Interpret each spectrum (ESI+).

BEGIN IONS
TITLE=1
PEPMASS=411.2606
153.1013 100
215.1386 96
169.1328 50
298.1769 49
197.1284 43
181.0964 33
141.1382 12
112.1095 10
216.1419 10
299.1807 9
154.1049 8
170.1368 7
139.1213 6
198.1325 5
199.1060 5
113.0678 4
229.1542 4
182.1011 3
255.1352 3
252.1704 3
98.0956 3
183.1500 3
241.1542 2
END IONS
Ion C20H35N4O5+, likely [M+H]+ of C20H34N4O5; structure open. RT 3.1 min.
Fragment ions: 215.1386 C10H19N2O3+; 199.1060 C9H15N2O3+; 197.1284 C10H17N2O2+; 181.0964 C9H13N2O2+; 169.1328 C9H17N2O+; 153.1013 C8H13N2O+; 141.1382 C8H17N2+; 139.1213 C8H15N2+

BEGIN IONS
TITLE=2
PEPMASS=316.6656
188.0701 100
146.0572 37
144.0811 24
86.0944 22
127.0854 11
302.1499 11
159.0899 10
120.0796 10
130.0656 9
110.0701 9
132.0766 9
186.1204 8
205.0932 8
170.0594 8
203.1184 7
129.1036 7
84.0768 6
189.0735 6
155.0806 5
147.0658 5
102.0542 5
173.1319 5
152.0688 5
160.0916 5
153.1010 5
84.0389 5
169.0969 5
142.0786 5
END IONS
By mass alone: 102.0542 C4H8NO2+. No formula scored well. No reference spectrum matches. RT 3.3 min.

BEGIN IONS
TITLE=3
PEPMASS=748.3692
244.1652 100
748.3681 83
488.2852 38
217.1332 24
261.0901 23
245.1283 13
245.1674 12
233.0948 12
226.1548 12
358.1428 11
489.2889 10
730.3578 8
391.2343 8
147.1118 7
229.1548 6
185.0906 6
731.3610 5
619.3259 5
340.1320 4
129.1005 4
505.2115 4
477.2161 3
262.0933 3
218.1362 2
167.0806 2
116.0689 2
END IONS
Likely CSCCC(NC(=O)C(N)CCC(=O)O)C(=O)N1CCCC1C(=O)NC(Cc1ccccc1)C(=O)N1CCCC1C(=O)NC(CCCCN)C(=O)O or a close isomer (C35H53N7O9S, [M+H]+). Class: Polypeptides. RT 3.4 min.
Fragment ions: 748.3681 C35H54N7O9S+ (precursor); 730.3578 C35H52N7O8S+ (loss of H2O); 245.1283 C14H17N2O2+; 244.1652 C11H22N3O3+; 229.1548 C11H21N2O3+; 226.1548 C11H20N3O2+; 217.1332 C13H17N2O+; 185.0906 C8H13N2O3+; 147.1118 C6H15N2O2+
Chance of each structure for C35H53N7O9S [M+H]+: 0.75 CSCCC(NC(=O)C(N)CCC(=O)O)C(=O)N1CCCC1C(=O)NC(Cc1ccccc1)C(=O)N1CCCC1C(=O)NC(CCCCN)C(=O)O; 0.25 something else

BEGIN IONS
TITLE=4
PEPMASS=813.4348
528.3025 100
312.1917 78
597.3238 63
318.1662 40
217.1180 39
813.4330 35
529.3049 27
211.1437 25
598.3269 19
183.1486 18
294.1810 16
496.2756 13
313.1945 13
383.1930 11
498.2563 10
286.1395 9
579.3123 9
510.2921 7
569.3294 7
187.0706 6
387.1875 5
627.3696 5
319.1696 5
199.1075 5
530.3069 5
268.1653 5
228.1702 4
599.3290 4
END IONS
Ion C36H61N8O13+, likely [M+H]+ of C36H60N8O13; structure open. RT 3.4 min.
Fragment ions: 813.4330 C36H61N8O13+ (precursor); 294.1810 C15H24N3O3+; 268.1653 C13H22N3O3+; 211.1437 C11H19N2O2+; 199.1075 C9H15N2O3+; 183.1486 C10H19N2O+

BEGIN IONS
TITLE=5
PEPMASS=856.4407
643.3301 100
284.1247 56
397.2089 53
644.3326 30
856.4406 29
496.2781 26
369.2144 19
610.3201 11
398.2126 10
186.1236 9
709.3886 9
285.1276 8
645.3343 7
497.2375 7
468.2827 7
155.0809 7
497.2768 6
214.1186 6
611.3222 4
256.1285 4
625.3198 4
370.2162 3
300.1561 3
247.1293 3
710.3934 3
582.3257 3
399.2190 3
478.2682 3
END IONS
Ion C37H62N9O14+, likely [M+H]+ of C37H61N9O14; structure open. Class: Carboxylic acids and derivatives. RT 3.5 min.
Fragment ions: 856.4406 C37H62N9O14+ (precursor); 214.1186 C9H16N3O3+; 186.1236 C8H16N3O2+; 155.0809 C7H11N2O2+
Chance of each structure for C37H61N9O14 [M+H]+: 0.07 CCC(C)C(NC(=O)C(CCC(=O)O)NC(=O)CNC(=O)C1CCCN1C(=O)C(NC(=O)C(N)CC(N)=O)C(C)C)C(=O)NC(C(=O)NC(CCC(=O)O)C(=O)O)C(C)C (in silico); 0.04 CC(C)CC(NC(=O)C(CCC(=O)O)NC(=O)CNC(=O)C1CCCN1C(=O)C(NC(=O)C(N)CC(N)=O)C(C)C)C(=O)NC(C(=O)NC(CCC(=O)O)C(=O)O)C(C)C (in silico); 0.89 something else

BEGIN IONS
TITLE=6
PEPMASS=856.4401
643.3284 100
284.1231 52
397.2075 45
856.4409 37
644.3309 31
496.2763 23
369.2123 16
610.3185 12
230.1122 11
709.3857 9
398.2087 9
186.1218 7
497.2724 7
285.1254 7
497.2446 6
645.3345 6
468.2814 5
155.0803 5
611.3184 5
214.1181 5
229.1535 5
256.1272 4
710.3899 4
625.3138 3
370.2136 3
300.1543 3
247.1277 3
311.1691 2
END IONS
Ion C37H62N9O14+, likely [M+H]+ of C37H61N9O14; structure open. Class: Carboxylic acids and derivatives. RT 3.5 min.
Fragment ions: 856.4409 C37H62N9O14+ (precursor); 229.1535 C11H21N2O3+; 214.1181 C9H16N3O3+; 186.1218 C8H16N3O2+; 155.0803 C7H11N2O2+
Chance of each structure for C37H61N9O14 [M+H]+: 0.07 CCC(C)C(NC(=O)C(CCC(=O)O)NC(=O)CNC(=O)C1CCCN1C(=O)C(NC(=O)C(N)CC(N)=O)C(C)C)C(=O)NC(C(=O)NC(CCC(=O)O)C(=O)O)C(C)C (in silico); 0.04 CC(C)CC(NC(=O)C(CCC(=O)O)NC(=O)CNC(=O)C1CCCN1C(=O)C(NC(=O)C(N)CC(N)=O)C(C)C)C(=O)NC(C(=O)NC(CCC(=O)O)C(=O)O)C(C)C (in silico); 0.89 something else

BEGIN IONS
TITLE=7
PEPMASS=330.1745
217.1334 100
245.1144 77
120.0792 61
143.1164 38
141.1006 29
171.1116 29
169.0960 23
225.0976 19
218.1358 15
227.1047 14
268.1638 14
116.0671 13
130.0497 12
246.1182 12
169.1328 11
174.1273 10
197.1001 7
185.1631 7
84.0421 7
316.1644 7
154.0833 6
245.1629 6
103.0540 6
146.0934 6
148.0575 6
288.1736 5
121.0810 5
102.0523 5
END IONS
By mass alone: 174.1273 C12H16N+, 130.0497 C5H8NO3+, 103.0540 C8H7+. No formula scored well. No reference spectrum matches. RT 3.7 min.

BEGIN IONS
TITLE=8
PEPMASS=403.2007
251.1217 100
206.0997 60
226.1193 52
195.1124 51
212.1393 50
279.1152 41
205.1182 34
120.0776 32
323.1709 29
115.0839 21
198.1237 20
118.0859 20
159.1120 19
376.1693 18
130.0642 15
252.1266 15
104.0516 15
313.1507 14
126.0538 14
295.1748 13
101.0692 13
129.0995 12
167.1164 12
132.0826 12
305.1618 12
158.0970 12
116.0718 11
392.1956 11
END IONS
By mass alone: 130.0642 C9H8N+, 118.0859 C5H12NO2+, 101.0692 C4H9N2O+. Commonly read as 130.0642 (indole methylene), though other structures fit. No formula scored well. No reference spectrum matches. RT 3.7 min.

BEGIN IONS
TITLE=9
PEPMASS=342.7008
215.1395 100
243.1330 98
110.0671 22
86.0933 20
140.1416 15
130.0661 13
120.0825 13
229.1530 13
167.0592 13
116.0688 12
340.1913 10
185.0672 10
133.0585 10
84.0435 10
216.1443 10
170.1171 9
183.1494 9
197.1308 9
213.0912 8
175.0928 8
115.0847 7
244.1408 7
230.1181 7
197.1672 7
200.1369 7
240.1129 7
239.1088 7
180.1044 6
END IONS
By mass alone: 140.1416 C9H18N+, 116.0688 C5H10NO2+, 115.0847 C5H11N2O+. No formula scored well. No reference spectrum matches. RT 3.7 min.

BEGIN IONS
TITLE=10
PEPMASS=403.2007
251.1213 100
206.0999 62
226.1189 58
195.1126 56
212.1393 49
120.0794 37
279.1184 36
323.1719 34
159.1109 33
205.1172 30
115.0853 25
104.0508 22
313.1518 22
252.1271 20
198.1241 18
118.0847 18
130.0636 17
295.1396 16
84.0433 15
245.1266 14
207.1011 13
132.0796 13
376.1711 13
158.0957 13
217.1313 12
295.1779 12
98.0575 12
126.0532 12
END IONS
By mass alone: 158.0957 C11H12N+, 118.0847 C5H12NO2+, 115.0853 C5H11N2O+. No formula scored well. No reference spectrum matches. RT 3.7 min.

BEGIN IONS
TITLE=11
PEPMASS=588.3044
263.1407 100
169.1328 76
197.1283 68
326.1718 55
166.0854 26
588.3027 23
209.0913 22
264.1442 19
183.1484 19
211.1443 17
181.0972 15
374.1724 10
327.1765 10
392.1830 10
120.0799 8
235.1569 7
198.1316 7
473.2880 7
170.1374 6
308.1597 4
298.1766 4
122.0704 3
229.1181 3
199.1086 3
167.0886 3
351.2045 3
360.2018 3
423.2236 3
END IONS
Likely CC(C)C(NC(=O)C1CCCN1)C(=O)NC(CCC(=O)O)C(=O)N1CCCC1C(=O)NC(Cc1ccccc1)C(=O)O or a close isomer (C29H41N5O8, [M+H]+). Class: Polypeptides. RT 3.7 min.
Fragment ions: 588.3027 C29H42N5O8+ (precursor); 374.1724 C19H24N3O5+; 263.1407 C19H19O+; 211.1443 C11H19N2O2+; 209.0913 C10H13N2O3+; 197.1283 C10H17N2O2+; 183.1484 C10H19N2O+; 181.0972 C9H13N2O2+; 169.1328 C9H17N2O+; 166.0854 C9H12NO2+; 120.0799 C8H10N+
Chance of each structure for C29H41N5O8 [M+H]+: 0.79 CC(C)C(NC(=O)C1CCCN1)C(=O)NC(CCC(=O)O)C(=O)N1CCCC1C(=O)NC(Cc1ccccc1)C(=O)O; 0.21 something else

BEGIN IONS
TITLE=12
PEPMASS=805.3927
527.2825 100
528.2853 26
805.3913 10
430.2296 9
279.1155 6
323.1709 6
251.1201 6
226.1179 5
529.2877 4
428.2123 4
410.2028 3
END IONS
Ion C37H57N8O10S+, likely [M+H]+ of C37H56N8O10S; structure open. RT 3.7 min.
Fragment ions: 805.3913 C37H57N8O10S+ (precursor); 226.1179 C10H16N3O3+
Chance of each structure for C37H56N8O10S [M+H]+: 0.21 CSCCC(N)C(=O)NC(Cc1ccccc1)C(=O)N1CCCC1C(=O)N1CCCC1C(=O)NC(CCC(N)=O)C(=O)NC(CO)C(=O)NC(C(=O)O)C(C)C (in silico); 0.79 something else

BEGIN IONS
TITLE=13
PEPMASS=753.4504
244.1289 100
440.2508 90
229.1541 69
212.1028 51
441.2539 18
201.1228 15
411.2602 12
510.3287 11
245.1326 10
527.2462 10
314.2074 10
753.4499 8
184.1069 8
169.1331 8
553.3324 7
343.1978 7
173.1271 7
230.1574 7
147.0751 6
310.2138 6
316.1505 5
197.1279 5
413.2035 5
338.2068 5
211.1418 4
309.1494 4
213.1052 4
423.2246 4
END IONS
Ion C35H61N8O10+, likely [M+H]+ of C35H60N8O10; structure open. RT 3.8 min.
Fragment ions: 753.4499 C35H61N8O10+ (precursor); 527.2462 C22H35N6O9+; 310.2138 C21H28NO+; 229.1541 C11H21N2O3+; 212.1028 C9H14N3O3+; 201.1228 C9H17N2O3+; 197.1279 C10H17N2O2+; 184.1069 C8H14N3O2+; 173.1271 C8H17N2O2+; 169.1331 C9H17N2O+; 147.0751 C5H11N2O3+

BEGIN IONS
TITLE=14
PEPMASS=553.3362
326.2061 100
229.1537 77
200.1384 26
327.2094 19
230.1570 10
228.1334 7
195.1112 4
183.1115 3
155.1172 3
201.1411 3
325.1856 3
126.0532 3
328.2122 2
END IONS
Tentatively CCC(C)C(NC(=O)C(N)CC(N)=O)C(=O)N1CCCC1C(=O)N1CCCC1C(=O)NC(CC(C)C)C(=O)O or a related isomer (C26H44N6O7, [M+H]+). Class: Polypeptides. This scan alone may not settle the call. RT 3.8 min.
Fragment ions: 326.2061 C16H28N3O4+; 229.1537 C11H21N2O3+; 228.1334 C10H18N3O3+; 200.1384 C9H18N3O2+
Chance of each structure for C26H44N6O7 [M+H]+: 0.30 CCC(C)C(NC(=O)C(N)CC(N)=O)C(=O)N1CCCC1C(=O)N1CCCC1C(=O)NC(CC(C)C)C(=O)O; 0.09 CCC(C)C(NC(=O)C1CCCN1C(=O)C1CCCN1C(=O)C(NC(=O)C(N)CC(N)=O)C(C)CC)C(=O)O (in silico); 0.61 something else

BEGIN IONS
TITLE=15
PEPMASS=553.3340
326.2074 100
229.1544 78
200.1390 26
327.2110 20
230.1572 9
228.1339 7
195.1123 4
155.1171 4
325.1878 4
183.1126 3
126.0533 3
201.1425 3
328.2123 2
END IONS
Tentatively CCC(C)C(NC(=O)C(N)CC(N)=O)C(=O)N1CCCC1C(=O)N1CCCC1C(=O)NC(CC(C)C)C(=O)O or a related isomer (C26H44N6O7, [M+H]+). Class: Polypeptides. RT 3.8 min.
Fragment ions: 229.1544 C11H21N2O3+; 228.1339 C10H18N3O3+; 200.1390 C9H18N3O2+
Chance of each structure for C26H44N6O7 [M+H]+: 0.30 CCC(C)C(NC(=O)C(N)CC(N)=O)C(=O)N1CCCC1C(=O)N1CCCC1C(=O)NC(CC(C)C)C(=O)O; 0.10 CCC(C)C(NC(=O)C1CCCN1C(=O)C1CCCN1C(=O)C(NC(=O)C(N)CC(N)=O)C(C)CC)C(=O)O (in silico); 0.60 something else

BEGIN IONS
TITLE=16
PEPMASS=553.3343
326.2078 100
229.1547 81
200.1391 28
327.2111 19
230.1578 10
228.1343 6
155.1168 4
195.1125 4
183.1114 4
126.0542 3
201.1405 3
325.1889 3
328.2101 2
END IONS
Tentatively CCC(C)C(NC(=O)C(N)CC(N)=O)C(=O)N1CCCC1C(=O)N1CCCC1C(=O)NC(CC(C)C)C(=O)O or a related isomer (C26H44N6O7, [M+H]+). Class: Polypeptides. RT 3.9 min.
Fragment ions: 229.1547 C11H21N2O3+; 228.1343 C10H18N3O3+; 200.1391 C9H18N3O2+; 155.1168 C8H15N2O+
Chance of each structure for C26H44N6O7 [M+H]+: 0.30 CCC(C)C(NC(=O)C(N)CC(N)=O)C(=O)N1CCCC1C(=O)N1CCCC1C(=O)NC(CC(C)C)C(=O)O; 0.10 CCC(C)C(NC(=O)C1CCCN1C(=O)C1CCCN1C(=O)C(NC(=O)C(N)CC(N)=O)C(C)CC)C(=O)O (in silico); 0.60 something else

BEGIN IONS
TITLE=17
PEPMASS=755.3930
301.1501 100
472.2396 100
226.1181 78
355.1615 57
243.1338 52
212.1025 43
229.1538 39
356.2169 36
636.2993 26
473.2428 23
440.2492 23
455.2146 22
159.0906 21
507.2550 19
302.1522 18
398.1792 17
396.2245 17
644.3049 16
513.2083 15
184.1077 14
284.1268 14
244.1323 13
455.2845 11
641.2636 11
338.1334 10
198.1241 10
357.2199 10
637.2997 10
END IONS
Ion C33H55N8O12+, likely [M+H]+ of C33H54N8O12; structure open. This scan alone may not settle the call. RT 3.9 min.
Fragment ions: 284.1268 C17H18NO3+; 244.1323 C15H18NO2+; 229.1538 C11H21N2O3+; 226.1181 C10H16N3O3+; 212.1025 C9H14N3O3+; 184.1077 C8H14N3O2+; 159.0906 C10H11N2+

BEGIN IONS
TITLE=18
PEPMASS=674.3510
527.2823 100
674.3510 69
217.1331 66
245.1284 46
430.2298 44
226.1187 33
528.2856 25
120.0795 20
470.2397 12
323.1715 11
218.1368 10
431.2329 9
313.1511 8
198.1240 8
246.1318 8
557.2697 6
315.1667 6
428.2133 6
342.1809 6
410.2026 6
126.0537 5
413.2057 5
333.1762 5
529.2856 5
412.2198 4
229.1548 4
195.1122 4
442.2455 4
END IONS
Likely CC(C)C(NC(=O)C(CO)NC(=O)C(CCC(N)=O)NC(=O)C1CCCN1C(=O)C1CCCN1C(=O)C(N)Cc1ccccc1)C(=O)O or a close isomer (C32H47N7O9, [M+H]+). Class: Polypeptides. RT 3.9 min.
Fragment ions: 674.3510 C32H48N7O9+ (precursor); 413.2057 C23H29N2O5+; 333.1762 C13H25N4O6+; 245.1284 C14H17N2O2+; 229.1548 C11H21N2O3+; 217.1331 C13H17N2O+; 195.1122 C10H15N2O2+; 126.0537 C6H8NO2+; 120.0795 C8H10N+
Chance of each structure for C32H47N7O9 [M+H]+: 0.74 CC(C)C(NC(=O)C(CO)NC(=O)C(CCC(N)=O)NC(=O)C1CCCN1C(=O)C1CCCN1C(=O)C(N)Cc1ccccc1)C(=O)O; 0.26 something else

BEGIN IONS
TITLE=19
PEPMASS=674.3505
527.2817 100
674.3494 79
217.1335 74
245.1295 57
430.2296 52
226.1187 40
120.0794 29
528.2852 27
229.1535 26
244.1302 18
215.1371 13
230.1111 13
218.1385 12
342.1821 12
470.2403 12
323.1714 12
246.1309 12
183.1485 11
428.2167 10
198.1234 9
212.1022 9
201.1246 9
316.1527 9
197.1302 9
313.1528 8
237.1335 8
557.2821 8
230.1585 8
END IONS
Likely CC(C)C(NC(=O)C(CO)NC(=O)C(CCC(N)=O)NC(=O)C1CCCN1C(=O)C1CCCN1C(=O)C(N)Cc1ccccc1)C(=O)O or a close isomer (C32H47N7O9, [M+H]+). Class: Polypeptides. RT 3.9 min.
Fragment ions: 674.3494 C32H48N7O9+ (precursor); 428.2167 C23H30N3O5+; 313.1528 C18H21N2O3+; 245.1295 C19H17+; 229.1535 C11H21N2O3+; 217.1335 C13H17N2O+; 215.1371 C10H19N2O3+; 212.1022 C9H14N3O3+; 198.1234 C9H16N3O2+; 197.1302 C15H17+; 183.1485 C10H19N2O+; 120.0794 C8H10N+
Chance of each structure for C32H47N7O9 [M+H]+: 0.72 CC(C)C(NC(=O)C(CO)NC(=O)C(CCC(N)=O)NC(=O)C1CCCN1C(=O)C1CCCN1C(=O)C(N)Cc1ccccc1)C(=O)O; 0.28 something else

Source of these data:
Organism: Staphylococcus aureus
Mass spectrometer: impact
Run details: time: 4.50 h; method: positive polarity, MS2; strain: D592; medium: CA-MHB
Project: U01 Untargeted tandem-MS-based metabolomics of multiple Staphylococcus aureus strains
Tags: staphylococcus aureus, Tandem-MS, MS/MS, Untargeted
